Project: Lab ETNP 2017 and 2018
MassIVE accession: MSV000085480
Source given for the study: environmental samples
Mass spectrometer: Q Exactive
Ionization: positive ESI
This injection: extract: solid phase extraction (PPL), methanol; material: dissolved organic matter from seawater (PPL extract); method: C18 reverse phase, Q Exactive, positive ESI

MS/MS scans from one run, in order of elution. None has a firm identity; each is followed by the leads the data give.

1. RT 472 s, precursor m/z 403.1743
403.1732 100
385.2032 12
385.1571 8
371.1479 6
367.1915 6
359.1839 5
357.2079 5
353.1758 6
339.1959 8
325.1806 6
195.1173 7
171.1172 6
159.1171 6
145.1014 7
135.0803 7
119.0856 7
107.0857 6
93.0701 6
Best ion formula, uncertain: C22H27O7+. This scan alone may not settle the call.
Fragment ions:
  93.0701 C7H9+
  107.0857 C8H11+
  119.0856 C9H11+
  135.0803 C9H11O+
  145.1014 C11H13+
  159.1171 C12H15+
  171.1172 C13H15+
  195.1173 C15H15+
  325.1806 C21H25O3+ (CH2O4 lost)
  403.1732 C22H27O7+ precursor

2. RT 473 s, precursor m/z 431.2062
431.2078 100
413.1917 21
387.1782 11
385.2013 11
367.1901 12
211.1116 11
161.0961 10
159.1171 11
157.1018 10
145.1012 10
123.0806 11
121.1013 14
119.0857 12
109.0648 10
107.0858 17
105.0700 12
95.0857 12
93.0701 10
Best ion formula, uncertain: C24H31O7+.
Fragment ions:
  93.0701 C7H9+
  95.0857 C7H11+
  105.0700 C8H9+
  107.0858 C8H11+
  109.0648 C7H9O+
  119.0857 C9H11+
  121.1013 C9H13+
  123.0806 C8H11O+
  145.1012 C11H13+
  157.1018 C12H13+
  159.1171 C12H15+
  161.0961 C11H13O+
  211.1116 C15H15O+
  367.1901 C23H27O4+ (CH2O2 + H2O lost)
  385.2013 C23H29O5+ (CH2O2 lost)
  431.2078 C24H31O7+ precursor

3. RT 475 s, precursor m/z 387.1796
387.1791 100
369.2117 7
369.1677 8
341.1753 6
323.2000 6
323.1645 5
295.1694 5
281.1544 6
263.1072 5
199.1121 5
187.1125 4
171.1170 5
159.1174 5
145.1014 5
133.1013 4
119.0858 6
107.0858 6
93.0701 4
The ion is C22H27O6+. This scan alone may not settle the call.
Fragment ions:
  93.0701 C7H9+
  107.0858 C8H11+
  119.0858 C9H11+
  133.1013 C10H13+
  145.1014 C11H13+
  159.1174 C12H15+
  171.1170 C13H15+
  187.1125 C13H15O+
  199.1121 C14H15O+
  281.1544 C19H21O2+
  295.1694 C20H23O2+ (C2H4O4 lost)
  323.1645 C21H23O3+ (CH2O2 + H2O lost)
  341.1753 C21H25O4+ (CH2O2 lost)
  387.1791 C22H27O6+ precursor

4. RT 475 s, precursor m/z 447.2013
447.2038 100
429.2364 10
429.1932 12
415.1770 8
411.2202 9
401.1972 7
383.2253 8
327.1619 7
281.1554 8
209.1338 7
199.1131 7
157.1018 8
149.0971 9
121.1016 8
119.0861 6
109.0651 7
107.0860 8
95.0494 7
Likely formula C24H30O8 ([M+H]+, ion C24H31O8+).
Fragment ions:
  95.0494 C6H7O+
  107.0860 C8H11+
  109.0651 C7H9O+
  119.0861 C9H11+
  121.1016 C9H13+
  149.0971 C10H13O+
  157.1018 C12H13+
  401.1972 C23H29O6+ (CH2O2 lost)
  447.2038 C24H31O8+ precursor

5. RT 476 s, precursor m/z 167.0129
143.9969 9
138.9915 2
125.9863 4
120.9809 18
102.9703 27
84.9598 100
Reads as inorganic or metal-containing ion.

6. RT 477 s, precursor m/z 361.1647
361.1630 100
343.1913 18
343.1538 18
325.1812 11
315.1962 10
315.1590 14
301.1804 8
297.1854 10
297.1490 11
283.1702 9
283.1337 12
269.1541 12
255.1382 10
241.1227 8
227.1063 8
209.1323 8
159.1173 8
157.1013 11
Likely formula C20H24O6 ([M+H]+, ion C20H25O6+).
Fragment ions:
  157.1013 C12H13+
  159.1173 C12H15+
  209.1323 C16H17+
  227.1063 C15H15O2+
  241.1227 C16H17O2+
  255.1382 C17H19O2+
  269.1541 C18H21O2+ (C2H4O4 lost)
  283.1337 C18H19O3+ (C2H6O3 lost)
  283.1702 C19H23O2+ (CH2O4 lost)
  297.1490 C19H21O3+ (CH2O2 + H2O lost)
  315.1590 C19H23O4+ (CH2O2 lost)
  343.1538 C20H23O5+ (H2O lost)
  361.1630 C20H25O6+ precursor

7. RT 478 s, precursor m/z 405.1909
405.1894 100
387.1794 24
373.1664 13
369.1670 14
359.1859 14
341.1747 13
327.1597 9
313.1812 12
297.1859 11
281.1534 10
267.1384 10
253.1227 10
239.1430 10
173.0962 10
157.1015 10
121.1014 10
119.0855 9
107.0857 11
Likely formula C22H28O7 ([M+H]+, ion C22H29O7+).
Fragment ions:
  107.0857 C8H11+
  119.0855 C9H11+
  121.1014 C9H13+
  157.1015 C12H13+
  173.0962 C12H13O+
  239.1430 C17H19O+
  253.1227 C17H17O2+
  267.1384 C18H19O2+
  281.1534 C19H21O2+
  297.1859 C20H25O2+
  313.1812 C20H25O3+ (C2H4O4 lost)
  327.1597 C20H23O4+ (C2H6O3 lost)
  341.1747 C21H25O4+ (CH2O2 + H2O lost)
  359.1859 C21H27O5+ (CH2O2 lost)
  405.1894 C22H29O7+ precursor

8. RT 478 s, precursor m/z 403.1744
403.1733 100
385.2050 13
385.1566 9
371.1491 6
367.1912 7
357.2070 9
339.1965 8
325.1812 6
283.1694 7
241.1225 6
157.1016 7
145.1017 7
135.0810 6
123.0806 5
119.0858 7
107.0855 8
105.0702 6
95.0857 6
Best ion formula, uncertain: C22H27O7+. This scan alone may not settle the call.
Fragment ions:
  95.0857 C7H11+
  105.0702 C8H9+
  107.0855 C8H11+
  119.0858 C9H11+
  123.0806 C8H11O+
  135.0810 C9H11O+
  145.1017 C11H13+
  157.1016 C12H13+
  241.1225 C16H17O2+
  283.1694 C19H23O2+
  325.1812 C21H25O3+ (CH2O4 lost)
  371.1491 C21H23O6+ (CH4O lost)
  403.1733 C22H27O7+ precursor

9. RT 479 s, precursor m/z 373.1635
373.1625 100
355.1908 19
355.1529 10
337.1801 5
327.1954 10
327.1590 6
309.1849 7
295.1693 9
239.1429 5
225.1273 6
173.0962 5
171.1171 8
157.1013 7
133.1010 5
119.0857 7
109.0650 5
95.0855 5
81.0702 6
Precursor loses H2O to 355.1529, CH2O2 to 327.1590. Low-mass fragments fit 171.1171 C13H15+, 157.1013 C12H13+, 133.1010 C10H13+, 119.0857 C9H11+, 109.0650 C7H9O+, 95.0855 C7H11+, 81.0702 C6H9+.

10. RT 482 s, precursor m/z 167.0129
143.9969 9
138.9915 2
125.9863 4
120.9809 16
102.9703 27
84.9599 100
Reads as inorganic or metal-containing ion.

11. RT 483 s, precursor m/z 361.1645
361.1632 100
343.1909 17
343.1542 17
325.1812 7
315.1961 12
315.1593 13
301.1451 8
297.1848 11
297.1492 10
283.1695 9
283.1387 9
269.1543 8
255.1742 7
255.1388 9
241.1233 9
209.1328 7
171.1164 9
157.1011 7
Likely formula C20H24O6 ([M+H]+, ion C20H25O6+).
Fragment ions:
  157.1011 C12H13+
  171.1164 C13H15+
  209.1328 C16H17+
  241.1233 C16H17O2+
  255.1388 C17H19O2+
  255.1742 C18H23O+
  269.1543 C18H21O2+ (C2H4O4 lost)
  283.1695 C19H23O2+ (CH2O4 lost)
  297.1492 C19H21O3+ (CH2O2 + H2O lost)
  315.1593 C19H23O4+ (CH2O2 lost)
  343.1542 C20H23O5+ (H2O lost)
  361.1632 C20H25O6+ precursor

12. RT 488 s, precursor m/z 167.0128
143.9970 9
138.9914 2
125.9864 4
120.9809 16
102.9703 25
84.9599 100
Reads as inorganic or metal-containing ion.

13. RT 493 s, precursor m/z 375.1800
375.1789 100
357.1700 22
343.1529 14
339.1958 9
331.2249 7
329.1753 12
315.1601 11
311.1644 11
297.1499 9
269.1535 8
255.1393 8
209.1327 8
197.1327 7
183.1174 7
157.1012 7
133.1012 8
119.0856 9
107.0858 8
The ion is C21H27O6+. This scan alone may not settle the call.
Fragment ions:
  107.0858 C8H11+
  119.0856 C9H11+
  133.1012 C10H13+
  157.1012 C12H13+
  183.1174 C14H15+
  197.1327 C15H17+
  209.1327 C16H17+
  255.1393 C17H19O2+
  269.1535 C18H21O2+
  311.1644 C20H23O3+ (CH2O2 + H2O lost)
  315.1601 C19H23O4+ (C2H4O2 lost)
  329.1753 C20H25O4+ (CH2O2 lost)
  357.1700 C21H25O5+ (H2O lost)
  375.1789 C21H27O6+ precursor

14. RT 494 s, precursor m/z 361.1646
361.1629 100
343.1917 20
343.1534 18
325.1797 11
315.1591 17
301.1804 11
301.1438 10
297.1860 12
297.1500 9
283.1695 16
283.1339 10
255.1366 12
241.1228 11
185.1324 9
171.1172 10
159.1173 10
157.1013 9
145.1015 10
The ion is C20H25O6+.
Fragment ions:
  145.1015 C11H13+
  157.1013 C12H13+
  159.1173 C12H15+
  171.1172 C13H15+
  185.1324 C14H17+
  241.1228 C16H17O2+
  283.1339 C18H19O3+ (C2H6O3 lost)
  283.1695 C19H23O2+ (CH2O4 lost)
  301.1438 C18H21O4+ (C2H4O2 lost)
  315.1591 C19H23O4+ (CH2O2 lost)
  343.1534 C20H23O5+ (H2O lost)
  361.1629 C20H25O6+ precursor

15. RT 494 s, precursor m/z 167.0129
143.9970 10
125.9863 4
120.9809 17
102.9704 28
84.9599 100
Reads as inorganic or metal-containing ion.
